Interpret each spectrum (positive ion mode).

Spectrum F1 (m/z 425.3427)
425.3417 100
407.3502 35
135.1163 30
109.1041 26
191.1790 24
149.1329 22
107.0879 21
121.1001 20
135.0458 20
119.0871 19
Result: Ion formula probably C29H45O2+. Retention time: 575 s.

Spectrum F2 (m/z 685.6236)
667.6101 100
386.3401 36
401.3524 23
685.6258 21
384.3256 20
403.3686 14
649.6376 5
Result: C44H81N2O3+; most likely C44H80N2O3 as [M+H]+. No structure assigned. Class: Fatty Acyls. (p = 0.88). Retention time: 581 s.
Possible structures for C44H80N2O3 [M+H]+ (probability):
  0.16 CCCCCCCCCCCCCCCCCC(=O)NCc1cccc(CNC(=O)CCCCCCCCCCC(O)CCCCCC)c1
  0.03 CCCCCCCCCCCCCCCCCC(=O)NCc1cccc(CNC(=O)CCCCCCCCCCCCCCCCCO)c1 (in silico)
  0.81 other
Peak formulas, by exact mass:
  m/z 685.6258 C44H81N2O3+ precursor
  m/z 667.6101 C44H79N2O2+
  m/z 403.3686 C26H47N2O+
  m/z 401.3524 C26H45N2O+
  m/z 386.3401 C26H44NO+
  m/z 384.3256 C26H42NO+

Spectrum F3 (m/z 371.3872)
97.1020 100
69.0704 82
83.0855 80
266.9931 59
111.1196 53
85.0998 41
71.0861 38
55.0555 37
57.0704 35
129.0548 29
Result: C24H51O2+; most likely C24H50O2 as [M+H]+. No structure assigned. Class: Fatty Acyls. This scan alone may not settle the call. (p = 0.90). Retention time: 578 s.
Possible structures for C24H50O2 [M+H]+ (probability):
  0.08 1,24-Tetracosanediol, OCCCCCCCCCCCCCCCCCCCCCCCCO
  0.03 tetracosane-1,14-diol, CCCCCCCCCCC(O)CCCCCCCCCCCCCO
  0.89 other
Peak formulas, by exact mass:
  m/z 97.1020 C7H13+
  m/z 83.0855 C6H11+
  m/z 71.0861 C5H11+
  m/z 69.0704 C5H9+
  m/z 57.0704 C4H9+

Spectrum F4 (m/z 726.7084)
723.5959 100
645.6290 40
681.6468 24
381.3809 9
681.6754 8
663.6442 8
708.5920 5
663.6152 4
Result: Ion formula probably C44H92N3O4+. Another ion of the same compound would help confirm this. Retention time: 574 s.

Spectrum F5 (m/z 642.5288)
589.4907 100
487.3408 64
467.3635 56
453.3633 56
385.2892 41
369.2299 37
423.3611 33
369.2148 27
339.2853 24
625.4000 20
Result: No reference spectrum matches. No formula scored well. Retention time: 576 s.

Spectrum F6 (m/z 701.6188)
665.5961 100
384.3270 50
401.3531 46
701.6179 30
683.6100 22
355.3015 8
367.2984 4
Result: Tentatively CCCCCCC(O)CCCCCCCCCCC(=O)NCc1cccc(CNC(=O)CCCCCCCCCCC(O)CCCCCC)c1 or a related isomer (C44H80N2O4, [M+H]+). Class: Fatty Acyls. (p = 0.55). Retention time: 581 s.
Possible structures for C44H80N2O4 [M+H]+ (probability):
  0.55 CCCCCCC(O)CCCCCCCCCCC(=O)NCc1cccc(CNC(=O)CCCCCCCCCCC(O)CCCCCC)c1
  0.05 CCCCCCC(O)CCCCCCCCCCC(=O)NCc1ccc(CNC(=O)CCCCCCCCCCC(O)CCCCCC)cc1
  0.40 other
Peak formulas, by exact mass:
  m/z 701.6179 C44H81N2O4+ precursor
  m/z 683.6100 C44H79N2O3+
  m/z 665.5961 C44H77N2O2+
  m/z 401.3531 C26H45N2O+
  m/z 384.3270 C26H42NO+
  m/z 355.3015 C25H39O+

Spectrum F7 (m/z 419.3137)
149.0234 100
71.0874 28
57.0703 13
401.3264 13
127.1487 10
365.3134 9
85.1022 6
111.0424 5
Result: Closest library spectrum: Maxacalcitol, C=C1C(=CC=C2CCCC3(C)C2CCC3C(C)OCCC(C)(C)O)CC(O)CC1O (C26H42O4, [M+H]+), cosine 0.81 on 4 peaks; too weak to name it. Candidate ion formulas, none certain: C24H44NaO4+ 0.12. By mass alone: 127.1487 C9H19+, 85.1022 C6H13+, 57.0703 C4H9+. Retention time: 573 s.

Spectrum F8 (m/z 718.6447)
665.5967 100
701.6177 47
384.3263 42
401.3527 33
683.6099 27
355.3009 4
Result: C44H84N3O4+; most likely C44H80N2O4 as [M+NH4]+. No structure assigned. (p = 0.72). Retention time: 572 s.
Possible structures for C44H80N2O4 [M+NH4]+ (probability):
  0.30 CCCCCCC(O)CCCCCCCCCCC(=O)NCc1cccc(CNC(=O)CCCCCCCCCCC(O)CCCCCC)c1
  0.08 CCCCCCC(O)CCCCCCCCCCC(=O)NCc1ccc(CNC(=O)CCCCCCCCCCC(O)CCCCCC)cc1
  0.62 other
Peak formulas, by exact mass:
  m/z 701.6177 C44H81N2O4+
  m/z 683.6099 C44H79N2O3+
  m/z 665.5967 C44H77N2O2+
  m/z 401.3527 C26H45N2O+
  m/z 384.3263 C26H42NO+
  m/z 355.3009 C25H39O+

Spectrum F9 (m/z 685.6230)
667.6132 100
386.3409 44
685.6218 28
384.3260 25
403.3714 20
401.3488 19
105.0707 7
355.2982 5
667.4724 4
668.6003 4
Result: C44H81N2O3+; most likely C44H80N2O3 as [M+H]+. No structure assigned. Class: Fatty Acyls. (p = 0.87). Retention time: 573 s.
Possible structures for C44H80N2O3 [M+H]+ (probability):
  0.16 CCCCCCCCCCCCCCCCCC(=O)NCc1cccc(CNC(=O)CCCCCCCCCCC(O)CCCCCC)c1
  0.03 CCCCCCCCCCCCCCCCCC(=O)NCc1cccc(CNC(=O)CCCCCCCCCCCCCCCCCO)c1 (in silico)
  0.81 other
Peak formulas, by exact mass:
  m/z 685.6218 C44H81N2O3+ precursor
  m/z 668.6003 C44H78NO3+
  m/z 667.6132 C44H79N2O2+
  m/z 403.3714 C26H47N2O+
  m/z 386.3409 C26H44NO+
  m/z 384.3260 C26H42NO+
  m/z 105.0707 C8H9+

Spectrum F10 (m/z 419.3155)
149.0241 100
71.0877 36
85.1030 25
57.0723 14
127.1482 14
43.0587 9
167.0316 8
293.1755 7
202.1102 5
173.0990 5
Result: Likely Diisononyl phthalate, CC(C)CCCCCCOC(=O)c1ccccc1C(=O)OCCCCCCC(C)C or a close isomer (C26H42O4, [M+H]+). Class: Benzene and substituted derivatives. This scan alone may not settle the call. (p = 0.71). Retention time: 579 s.
Possible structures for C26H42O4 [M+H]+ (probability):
  0.71 Diisononyl phthalate, CC(C)CCCCCCOC(=O)c1ccccc1C(=O)OCCCCCCC(C)C
  0.07 Bis(3,5,5-trimethylhexyl) phthalate, CC(CCOC(=O)c1ccccc1C(=O)OCCC(C)CC(C)(C)C)CC(C)(C)C
  0.22 other
Peak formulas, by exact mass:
  m/z 293.1755 C17H25O4+
  m/z 149.0241 C8H5O3+
  m/z 127.1482 C9H19+

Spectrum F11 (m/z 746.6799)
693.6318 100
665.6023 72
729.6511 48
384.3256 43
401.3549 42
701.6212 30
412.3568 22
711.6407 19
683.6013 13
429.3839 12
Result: Ion formula probably C46H88N3O4+. Another ion of the same compound would help confirm this. (p = 0.56). Retention time: 568 s.
Peak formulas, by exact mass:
  m/z 729.6511 C46H85N2O4+
  m/z 711.6407 C46H83N2O3+
  m/z 701.6212 C44H81N2O4+
  m/z 693.6318 C46H81N2O2+
  m/z 665.6023 C44H77N2O2+
  m/z 429.3839 C28H49N2O+
  m/z 401.3549 C26H45N2O+
  m/z 384.3256 C26H42NO+

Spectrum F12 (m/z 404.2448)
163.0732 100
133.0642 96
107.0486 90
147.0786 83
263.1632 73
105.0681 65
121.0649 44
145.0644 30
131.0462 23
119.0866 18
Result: Ion formula C23H34NO5+; adduct and structure open. (p = 0.98). Retention time: 570 s.
Peak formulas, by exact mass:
  m/z 263.1632 C16H23O3+
  m/z 145.0644 C10H9O+
  m/z 133.0642 C9H9O+
  m/z 121.0649 C8H9O+
  m/z 119.0866 C9H11+
  m/z 107.0486 C7H7O+

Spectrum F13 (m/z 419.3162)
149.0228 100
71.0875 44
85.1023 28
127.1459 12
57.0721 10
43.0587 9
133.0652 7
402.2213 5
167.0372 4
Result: C26H43O4+; most likely C26H42O4 as [M+H]+. No structure assigned. Class: Benzene and substituted derivatives. This scan alone may not settle the call. (p = 0.81). Retention time: 580 s.
Possible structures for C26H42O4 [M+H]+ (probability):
  0.23 Diisononyl phthalate, CC(C)CCCCCCOC(=O)c1ccccc1C(=O)OCCCCCCC(C)C
  0.07 Bis(3,5,5-trimethylhexyl) phthalate, CC(CCOC(=O)c1ccccc1C(=O)OCCC(C)CC(C)(C)C)CC(C)(C)C
  0.03 Octyl decyl phthalate, CCCCCCCCCCOC(=O)c1ccccc1C(=O)OCCCCCCCC
  0.67 other
Peak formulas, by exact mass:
  m/z 149.0228 C8H5O3+
  m/z 133.0652 C9H9O+
  m/z 85.1023 C6H13+

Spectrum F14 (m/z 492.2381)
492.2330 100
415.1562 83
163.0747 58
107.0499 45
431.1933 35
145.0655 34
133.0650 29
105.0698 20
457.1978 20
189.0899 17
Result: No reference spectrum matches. No formula scored well. By mass alone: 107.0499 C7H7O+, 105.0698 C8H9+. Retention time: 572 s.

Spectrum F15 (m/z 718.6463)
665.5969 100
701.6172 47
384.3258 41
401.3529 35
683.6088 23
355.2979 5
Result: C44H84N3O4+; most likely C44H80N2O4 as [M+NH4]+. No structure assigned. (p = 0.72). Retention time: 575 s.
Possible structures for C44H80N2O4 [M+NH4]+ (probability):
  0.30 CCCCCCC(O)CCCCCCCCCCC(=O)NCc1cccc(CNC(=O)CCCCCCCCCCC(O)CCCCCC)c1
  0.08 CCCCCCC(O)CCCCCCCCCCC(=O)NCc1ccc(CNC(=O)CCCCCCCCCCC(O)CCCCCC)cc1
  0.62 other
Peak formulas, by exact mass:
  m/z 701.6172 C44H81N2O4+
  m/z 683.6088 C44H79N2O3+
  m/z 665.5969 C44H77N2O2+
  m/z 401.3529 C26H45N2O+
  m/z 384.3258 C26H42NO+

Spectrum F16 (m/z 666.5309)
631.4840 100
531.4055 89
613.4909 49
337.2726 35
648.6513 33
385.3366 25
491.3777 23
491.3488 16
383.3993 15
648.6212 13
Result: Ion formula probably C39H72NO7+. Retention time: 575 s.

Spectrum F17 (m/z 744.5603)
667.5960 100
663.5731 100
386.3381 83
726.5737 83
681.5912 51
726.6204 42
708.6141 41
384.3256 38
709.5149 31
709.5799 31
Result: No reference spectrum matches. No formula scored well. Retention time: 576 s.

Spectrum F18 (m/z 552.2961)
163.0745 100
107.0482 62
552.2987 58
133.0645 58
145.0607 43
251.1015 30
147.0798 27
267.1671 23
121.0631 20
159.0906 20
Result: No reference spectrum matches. No formula scored well. Retention time: 574 s.

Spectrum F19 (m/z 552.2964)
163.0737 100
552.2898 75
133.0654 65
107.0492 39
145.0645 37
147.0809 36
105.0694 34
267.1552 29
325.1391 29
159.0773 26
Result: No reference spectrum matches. No formula scored well. Retention time: 572 s.

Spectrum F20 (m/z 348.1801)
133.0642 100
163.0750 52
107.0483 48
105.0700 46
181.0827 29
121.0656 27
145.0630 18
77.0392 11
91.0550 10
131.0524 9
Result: C19H26NO5+; most likely C19H22O5 as [M+NH4]+. No structure assigned. (p = 0.75). Retention time: 577 s.
Possible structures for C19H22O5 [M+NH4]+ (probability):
  0.18 OCC(O)COc1ccc(Cc2ccc(OCC3CO3)cc2)cc1
  0.06 OCC(O)COc1ccccc1Cc1ccccc1OCC1CO1
  0.05 OCC(O)COc1ccccc1Cc1ccc(OCC2CO2)cc1
  0.71 other
Peak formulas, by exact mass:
  m/z 163.0750 C10H11O2+
  m/z 133.0642 C9H9O+
  m/z 121.0656 C8H9O+
  m/z 107.0483 C7H7O+
  m/z 105.0700 C8H9+
  m/z 91.0550 C7H7+
  m/z 77.0392 C6H5+

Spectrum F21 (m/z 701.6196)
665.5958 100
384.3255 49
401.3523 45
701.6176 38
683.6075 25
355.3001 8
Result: Tentatively CCCCCCC(O)CCCCCCCCCCC(=O)NCc1cccc(CNC(=O)CCCCCCCCCCC(O)CCCCCC)c1 or a related isomer (C44H80N2O4, [M+H]+). Class: Fatty Acyls. (p = 0.55). Retention time: 575 s.
Possible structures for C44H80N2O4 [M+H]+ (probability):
  0.55 CCCCCCC(O)CCCCCCCCCCC(=O)NCc1cccc(CNC(=O)CCCCCCCCCCC(O)CCCCCC)c1
  0.05 CCCCCCC(O)CCCCCCCCCCC(=O)NCc1ccc(CNC(=O)CCCCCCCCCCC(O)CCCCCC)cc1
  0.40 other
Peak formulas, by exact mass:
  m/z 701.6176 C44H81N2O4+ precursor
  m/z 683.6075 C44H79N2O3+
  m/z 665.5958 C44H77N2O2+
  m/z 401.3523 C26H45N2O+
  m/z 384.3255 C26H42NO+
  m/z 355.3001 C25H39O+

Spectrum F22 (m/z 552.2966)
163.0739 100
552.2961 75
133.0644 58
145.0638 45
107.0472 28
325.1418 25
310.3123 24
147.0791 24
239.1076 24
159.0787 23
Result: Ion formula probably C32H42NO7+. Retention time: 569 s.

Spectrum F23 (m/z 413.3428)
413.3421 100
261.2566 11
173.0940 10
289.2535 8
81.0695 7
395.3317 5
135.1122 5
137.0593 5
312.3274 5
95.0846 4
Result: Ion formula probably C28H45O2+. Class: Steroids and steroid derivatives. (p = 0.86). Retention time: 582 s.
Possible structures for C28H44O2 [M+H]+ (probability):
  0.25 1alpha-hydroxyvitamin D2, C=C1C(=CC=C2CCCC3(C)C2CCC3C(C)C=CC(C)C(C)C)CC(O)CC1O
  0.08 CC(CCC(C)(O)C(C)C)C1CCC2C3C=CC4=CC(O)=CCC4(C)C3CCC12C
  0.08 CC(CCC(C)(O)C(C)C)C1CCC2C3CC=C4C=C(O)C=CC4(C)C3CCC12C
  0.05 C=C(CCC(C)C1CCC2C3=C(CCC21C)C1(C)CCC(=O)CC1CC3O)C(C)C
  0.54 other
Peak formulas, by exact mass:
  m/z 413.3421 C28H45O2+ precursor
  m/z 395.3317 C28H43O+
  m/z 289.2535 C20H33O+
  m/z 261.2566 C19H33+
  m/z 137.0593 C8H9O2+
  m/z 95.0846 C7H11+
  m/z 81.0695 C6H9+

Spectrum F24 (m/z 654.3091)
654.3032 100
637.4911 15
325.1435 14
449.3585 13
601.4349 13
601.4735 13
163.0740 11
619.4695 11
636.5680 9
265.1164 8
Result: Ion formula probably C39H44NO8+. This scan alone may not settle the call. Retention time: 575 s.

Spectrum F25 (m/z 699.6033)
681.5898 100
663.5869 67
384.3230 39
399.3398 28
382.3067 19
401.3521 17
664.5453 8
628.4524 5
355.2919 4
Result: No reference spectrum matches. Candidate ion formulas, none certain: C44H79N2O4+ 0.33. Mass differences fit H2O to 681.5898. Retention time: 574 s.

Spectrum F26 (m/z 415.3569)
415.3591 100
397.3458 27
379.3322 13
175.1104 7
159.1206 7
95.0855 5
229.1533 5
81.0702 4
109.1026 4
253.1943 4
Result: C28H47O2+; most likely C28H46O2 as [M+H]+. No structure assigned. Class: Steroids and steroid derivatives. (p = 0.84). Retention time: 578 s.
Possible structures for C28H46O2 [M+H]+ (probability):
  0.21 C=C1C(=CC=C2CCCC3(C)C2CCC3C(C)CCC(C)C(C)C)CC(O)CC1O
  0.16 C=C1C(=CC=C2CCC3(C)C(CCC3C(C)CCC(C)C(C)C)C2)CC(O)CC1O
  0.04 C=C1C(=CC=C2CCCC3(C)C2CCC3C(C)CCCC(C)(C)C)CC(O)CC1O
  0.03 CC(C)C(C)CCC(C)C1CCC2C3CCC4=CC(=O)CC(O)C4(C)C3CCC12C (in silico)
  0.56 other
Peak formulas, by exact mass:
  m/z 415.3591 C28H47O2+ precursor
  m/z 397.3458 C28H45O+
  m/z 175.1104 C12H15O+
  m/z 95.0855 C7H11+
  m/z 81.0702 C6H9+

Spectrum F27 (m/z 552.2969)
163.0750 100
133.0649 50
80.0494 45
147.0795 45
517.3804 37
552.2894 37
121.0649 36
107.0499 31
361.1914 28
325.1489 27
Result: Ion formula probably C32H42NO7+. (p = 0.80). Retention time: 568 s.
Peak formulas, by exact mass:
  m/z 552.2894 C32H42NO7+ precursor
  m/z 163.0750 C10H11O2+
  m/z 147.0795 C10H11O+
  m/z 133.0649 C9H9O+
  m/z 121.0649 C8H9O+
  m/z 107.0499 C7H7O+

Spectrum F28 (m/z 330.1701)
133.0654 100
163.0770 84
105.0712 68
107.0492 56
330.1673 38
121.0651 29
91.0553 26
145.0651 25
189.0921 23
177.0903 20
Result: Tentatively c1cc(OCC2CO2)ccc1Cc1ccc(OCC2CO2)cc1 or a related isomer (C19H20O4, [M+NH4]+). Class: Benzene and substituted derivatives. (p = 0.56). Retention time: 580 s.
Possible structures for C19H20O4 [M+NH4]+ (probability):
  0.30 c1cc(OCC2CO2)ccc1Cc1ccc(OCC2CO2)cc1
  0.12 c1ccc(OCC2CO2)c(Cc2ccccc2OCC2CO2)c1
  0.07 c1ccc(OCC2CO2)c(Cc2ccc(OCC3CO3)cc2)c1
  0.51 other
Peak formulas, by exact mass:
  m/z 330.1673 C19H24NO4+ precursor
  m/z 189.0921 C12H13O2+
  m/z 177.0903 C11H13O2+
  m/z 145.0651 C10H9O+
  m/z 133.0654 C9H9O+
  m/z 121.0651 C8H9O+
  m/z 107.0492 C7H7O+
  m/z 105.0712 C8H9+
  m/z 91.0553 C7H7+

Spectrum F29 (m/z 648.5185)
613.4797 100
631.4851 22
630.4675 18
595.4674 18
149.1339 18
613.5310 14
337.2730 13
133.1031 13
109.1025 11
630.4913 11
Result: Ion formula probably C39H70NO6+. (p = 0.83). Retention time: 584 s.
Peak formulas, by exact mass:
  m/z 613.4797 C39H65O5+
  m/z 595.4674 C39H63O4+
  m/z 337.2730 C21H37O3+

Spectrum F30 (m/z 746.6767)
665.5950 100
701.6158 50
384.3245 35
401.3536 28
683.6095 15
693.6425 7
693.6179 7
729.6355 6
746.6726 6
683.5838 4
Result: Ion formula probably C46H88N3O4+. Another ion of the same compound would help confirm this. (p = 0.68). Retention time: 573 s.
Peak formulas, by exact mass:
  m/z 746.6726 C46H88N3O4+ precursor
  m/z 701.6158 C44H81N2O4+
  m/z 683.6095 C44H79N2O3+
  m/z 665.5950 C44H77N2O2+
  m/z 401.3536 C26H45N2O+

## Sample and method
Source given for the study: unidentified soil organisms
Acquired on: TripleTOF 5600
Sample: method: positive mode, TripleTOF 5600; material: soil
Data set: Nitrogen deposition soil samples
Keywords: untargeted soil metabolomics
